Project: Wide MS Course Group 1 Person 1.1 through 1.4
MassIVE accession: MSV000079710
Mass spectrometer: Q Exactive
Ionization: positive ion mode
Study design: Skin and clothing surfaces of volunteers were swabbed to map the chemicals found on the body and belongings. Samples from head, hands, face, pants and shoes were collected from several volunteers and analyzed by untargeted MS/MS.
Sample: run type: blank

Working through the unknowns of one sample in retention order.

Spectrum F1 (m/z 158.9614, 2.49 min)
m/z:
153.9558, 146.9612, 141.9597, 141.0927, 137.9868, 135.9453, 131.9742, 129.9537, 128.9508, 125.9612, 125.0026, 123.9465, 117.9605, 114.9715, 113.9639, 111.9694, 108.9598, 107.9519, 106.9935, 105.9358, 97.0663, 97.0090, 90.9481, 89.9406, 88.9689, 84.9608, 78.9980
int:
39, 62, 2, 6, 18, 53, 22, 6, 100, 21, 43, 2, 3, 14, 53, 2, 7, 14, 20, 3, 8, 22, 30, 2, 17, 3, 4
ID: Likely inorganic or metal-containing ion.

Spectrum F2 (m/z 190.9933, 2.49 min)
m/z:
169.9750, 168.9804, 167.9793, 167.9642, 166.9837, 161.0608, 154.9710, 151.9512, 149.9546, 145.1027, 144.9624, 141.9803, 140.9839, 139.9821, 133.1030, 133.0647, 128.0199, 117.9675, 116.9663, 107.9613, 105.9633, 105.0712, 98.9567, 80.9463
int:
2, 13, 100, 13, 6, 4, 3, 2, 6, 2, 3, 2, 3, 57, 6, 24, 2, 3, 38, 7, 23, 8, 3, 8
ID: Likely inorganic or metal-containing ion.

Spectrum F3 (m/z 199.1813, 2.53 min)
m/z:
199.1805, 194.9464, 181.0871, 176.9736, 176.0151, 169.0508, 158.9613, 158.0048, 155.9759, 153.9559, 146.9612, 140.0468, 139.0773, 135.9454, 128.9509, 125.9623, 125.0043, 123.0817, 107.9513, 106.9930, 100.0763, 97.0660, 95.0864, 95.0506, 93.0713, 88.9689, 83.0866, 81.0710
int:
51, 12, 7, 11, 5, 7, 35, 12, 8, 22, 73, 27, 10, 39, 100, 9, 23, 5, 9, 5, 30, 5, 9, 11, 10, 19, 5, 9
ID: Tentative composition C11H23N2O+. This spectrum alone may not be enough to confirm it. Much of the strong signal is not assigned to this ion.

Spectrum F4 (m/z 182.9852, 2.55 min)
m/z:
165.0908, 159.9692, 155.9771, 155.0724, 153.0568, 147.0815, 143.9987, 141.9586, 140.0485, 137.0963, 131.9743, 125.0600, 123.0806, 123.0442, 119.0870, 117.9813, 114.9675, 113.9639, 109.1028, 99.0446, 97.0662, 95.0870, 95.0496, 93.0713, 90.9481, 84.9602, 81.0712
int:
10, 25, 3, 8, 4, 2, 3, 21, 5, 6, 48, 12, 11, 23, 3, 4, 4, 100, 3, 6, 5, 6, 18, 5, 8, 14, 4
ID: Likely iron adduct ion: FeC5H7N2O2+.

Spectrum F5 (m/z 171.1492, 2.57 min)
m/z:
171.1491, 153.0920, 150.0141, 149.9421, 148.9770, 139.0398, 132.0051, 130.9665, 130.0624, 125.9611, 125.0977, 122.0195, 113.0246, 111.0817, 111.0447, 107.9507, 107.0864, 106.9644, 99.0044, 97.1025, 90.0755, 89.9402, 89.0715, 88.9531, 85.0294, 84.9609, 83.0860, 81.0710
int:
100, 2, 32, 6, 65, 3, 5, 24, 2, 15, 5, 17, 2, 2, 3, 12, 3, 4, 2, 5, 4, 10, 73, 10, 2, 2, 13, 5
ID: Tentative composition C9H19N2O+. This spectrum alone may not be enough to confirm it. Much of the strong signal is not assigned to this ion.

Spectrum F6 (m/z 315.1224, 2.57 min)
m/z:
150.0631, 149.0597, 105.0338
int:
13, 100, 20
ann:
-, C9H9O2+, C7H5O+
ID: [M+H]+ of C18H18O5; best candidate, uncertain: Diethylene glycol dibenzoate, O=C(OCCOCCOC(=O)c1ccccc1)c1ccccc1.
Chance of each structure for C18H18O5 [M+H]+: Diethylene glycol dibenzoate, O=C(OCCOCCOC(=O)c1ccccc1)c1ccccc1 0.52; not listed 0.48

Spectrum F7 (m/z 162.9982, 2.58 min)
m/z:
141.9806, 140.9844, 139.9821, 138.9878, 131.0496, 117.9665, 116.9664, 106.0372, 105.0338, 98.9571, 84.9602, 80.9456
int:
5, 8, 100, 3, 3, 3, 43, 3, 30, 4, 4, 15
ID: Likely inorganic or metal-containing ion.

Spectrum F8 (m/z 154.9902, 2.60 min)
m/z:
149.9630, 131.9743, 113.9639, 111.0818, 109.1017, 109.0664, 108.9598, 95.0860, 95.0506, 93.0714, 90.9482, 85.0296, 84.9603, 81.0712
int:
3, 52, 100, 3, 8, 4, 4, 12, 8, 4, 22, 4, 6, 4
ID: Likely iron adduct ion: FeC4H7N2O+.

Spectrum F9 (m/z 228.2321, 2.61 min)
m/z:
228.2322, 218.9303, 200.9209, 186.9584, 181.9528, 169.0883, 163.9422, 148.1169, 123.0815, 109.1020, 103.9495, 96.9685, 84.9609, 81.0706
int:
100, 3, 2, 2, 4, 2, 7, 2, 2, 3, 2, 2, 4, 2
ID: Tentative composition C14H30NO+. A better scan would help confirm this.

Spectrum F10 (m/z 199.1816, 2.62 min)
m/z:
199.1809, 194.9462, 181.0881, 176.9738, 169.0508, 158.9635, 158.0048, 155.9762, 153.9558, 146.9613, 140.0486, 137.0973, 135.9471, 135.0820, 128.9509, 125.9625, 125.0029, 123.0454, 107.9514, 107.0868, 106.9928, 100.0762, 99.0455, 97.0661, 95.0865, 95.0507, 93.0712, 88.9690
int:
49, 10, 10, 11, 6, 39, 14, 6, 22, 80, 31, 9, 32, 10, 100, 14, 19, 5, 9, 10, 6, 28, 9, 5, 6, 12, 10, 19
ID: By mass alone: 100.0762 C5H10NO+, 95.0865 C7H11+.

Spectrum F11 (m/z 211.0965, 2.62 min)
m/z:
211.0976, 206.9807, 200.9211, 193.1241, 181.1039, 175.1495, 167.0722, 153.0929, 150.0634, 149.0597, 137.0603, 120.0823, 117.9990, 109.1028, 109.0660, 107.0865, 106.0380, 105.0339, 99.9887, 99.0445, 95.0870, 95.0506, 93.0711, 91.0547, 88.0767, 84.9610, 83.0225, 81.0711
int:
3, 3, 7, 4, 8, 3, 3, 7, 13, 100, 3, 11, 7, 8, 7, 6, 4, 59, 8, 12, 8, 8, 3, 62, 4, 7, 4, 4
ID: By mass alone: 107.0865 C8H11+, 99.0445 C5H7O2+, 91.0547 C7H7+. Commonly read as 91.0547 (benzyl or tropylium), though other structures fit.

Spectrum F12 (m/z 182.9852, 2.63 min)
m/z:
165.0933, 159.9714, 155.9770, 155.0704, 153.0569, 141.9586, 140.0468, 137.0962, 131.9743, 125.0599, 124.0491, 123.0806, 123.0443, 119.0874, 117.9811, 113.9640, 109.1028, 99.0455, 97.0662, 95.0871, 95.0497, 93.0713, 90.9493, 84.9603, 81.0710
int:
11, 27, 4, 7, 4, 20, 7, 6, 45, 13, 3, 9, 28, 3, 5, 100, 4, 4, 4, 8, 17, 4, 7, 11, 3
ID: Likely iron adduct ion: FeC5H7N2O2+.

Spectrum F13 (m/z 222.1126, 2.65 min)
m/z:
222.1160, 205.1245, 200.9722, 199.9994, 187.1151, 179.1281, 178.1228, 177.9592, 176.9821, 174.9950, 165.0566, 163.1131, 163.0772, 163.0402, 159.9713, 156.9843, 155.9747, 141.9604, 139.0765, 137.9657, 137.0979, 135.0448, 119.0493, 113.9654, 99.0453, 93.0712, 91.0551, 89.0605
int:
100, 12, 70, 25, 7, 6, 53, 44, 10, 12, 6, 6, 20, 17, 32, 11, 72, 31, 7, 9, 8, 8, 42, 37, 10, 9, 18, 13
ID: Neutral losses: CO2 to 178.1228, C3H9N to 163.0402, C5H7NO3 to 93.0712. By mass alone: 163.1131 C11H15O+, 139.0765 C8H11O2+, 91.0551 C7H7+, 89.0605 C4H9O2+. Commonly read as 91.0551 (benzyl or tropylium), 89.0605 (polyethylene glycol unit), though other structures fit.

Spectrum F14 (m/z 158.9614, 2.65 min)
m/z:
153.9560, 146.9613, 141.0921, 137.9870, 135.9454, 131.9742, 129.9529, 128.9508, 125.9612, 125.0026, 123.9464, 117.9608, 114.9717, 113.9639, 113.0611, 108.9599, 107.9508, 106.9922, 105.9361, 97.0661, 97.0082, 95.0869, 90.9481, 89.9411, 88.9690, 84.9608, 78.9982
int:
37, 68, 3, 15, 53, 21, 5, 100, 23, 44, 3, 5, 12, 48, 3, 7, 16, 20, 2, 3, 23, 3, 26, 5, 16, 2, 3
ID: Likely inorganic or metal-containing ion.

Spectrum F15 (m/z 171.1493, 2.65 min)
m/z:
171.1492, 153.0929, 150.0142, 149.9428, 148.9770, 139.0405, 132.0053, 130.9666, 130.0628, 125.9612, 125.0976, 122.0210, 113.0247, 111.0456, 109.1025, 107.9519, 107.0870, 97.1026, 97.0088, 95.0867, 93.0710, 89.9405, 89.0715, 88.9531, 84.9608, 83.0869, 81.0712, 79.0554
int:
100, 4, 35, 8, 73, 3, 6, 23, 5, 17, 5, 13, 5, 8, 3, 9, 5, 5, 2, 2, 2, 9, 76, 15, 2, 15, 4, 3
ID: Tentative composition C9H19N2O+.

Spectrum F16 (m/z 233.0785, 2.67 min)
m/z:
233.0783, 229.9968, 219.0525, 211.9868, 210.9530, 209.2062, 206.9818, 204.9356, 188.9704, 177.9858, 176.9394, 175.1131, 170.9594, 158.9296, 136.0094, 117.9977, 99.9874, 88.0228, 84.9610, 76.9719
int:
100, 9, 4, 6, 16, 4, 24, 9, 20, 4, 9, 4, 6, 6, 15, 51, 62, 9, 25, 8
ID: The ion is C11H14NaO4+. Another ion of the same compound would help confirm this. Much of the strong signal is not assigned to this ion.

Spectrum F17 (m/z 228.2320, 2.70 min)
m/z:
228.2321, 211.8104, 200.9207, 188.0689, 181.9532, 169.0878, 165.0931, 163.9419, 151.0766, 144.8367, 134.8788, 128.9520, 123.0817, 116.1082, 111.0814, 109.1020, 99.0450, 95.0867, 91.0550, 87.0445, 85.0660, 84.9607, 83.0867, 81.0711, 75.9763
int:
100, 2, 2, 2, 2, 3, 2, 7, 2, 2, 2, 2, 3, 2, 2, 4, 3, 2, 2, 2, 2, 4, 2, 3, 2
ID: Tentative composition C14H30NO+. A better scan would help confirm this.

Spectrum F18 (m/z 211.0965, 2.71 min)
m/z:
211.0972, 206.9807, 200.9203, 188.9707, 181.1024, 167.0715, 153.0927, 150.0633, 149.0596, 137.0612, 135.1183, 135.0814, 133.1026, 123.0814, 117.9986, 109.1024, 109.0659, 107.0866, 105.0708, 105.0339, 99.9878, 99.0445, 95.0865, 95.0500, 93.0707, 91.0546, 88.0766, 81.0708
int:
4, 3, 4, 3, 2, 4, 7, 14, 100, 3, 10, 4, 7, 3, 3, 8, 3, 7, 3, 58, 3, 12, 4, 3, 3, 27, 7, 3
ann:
precursor, -, -, -, -, C9H11O3+ (loss of C2H4O), C9H13O2+ (loss of C2H2O2), -, C9H9O2+ (piece *CCOC(=O)c1ccccc1), -, -, -, C10H13+ (loss of CH2O4), -, -, C8H13+, -, C8H11+, -, C7H5O+ benzoyl, -, C5H7O2+, -, -, -, C7H7+, -, -
ID: Likely 2-(2-Hydroxyethoxy)ethyl benzoate, O=C(OCCOCCO)c1ccccc1 (C11H14O4, [M+H]+).
Chance of each structure for C11H14O4 [M+H]+: 2-(2-Hydroxyethoxy)ethyl benzoate, O=C(OCCOCCO)c1ccccc1 0.72; 2-[(2-phenyl-1,3-dioxolan-4-yl)oxy]ethanol, OCCOC1COC(c2ccccc2)O1 0.04; not listed 0.24

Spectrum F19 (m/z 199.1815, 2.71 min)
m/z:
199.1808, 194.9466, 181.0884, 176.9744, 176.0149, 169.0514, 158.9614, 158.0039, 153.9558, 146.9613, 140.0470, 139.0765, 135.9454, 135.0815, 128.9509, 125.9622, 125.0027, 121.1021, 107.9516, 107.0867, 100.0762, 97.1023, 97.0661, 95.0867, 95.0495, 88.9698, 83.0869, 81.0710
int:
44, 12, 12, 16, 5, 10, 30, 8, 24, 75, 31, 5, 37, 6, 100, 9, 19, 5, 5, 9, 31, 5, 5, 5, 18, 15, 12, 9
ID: By mass alone: 100.0762 C5H10NO+.
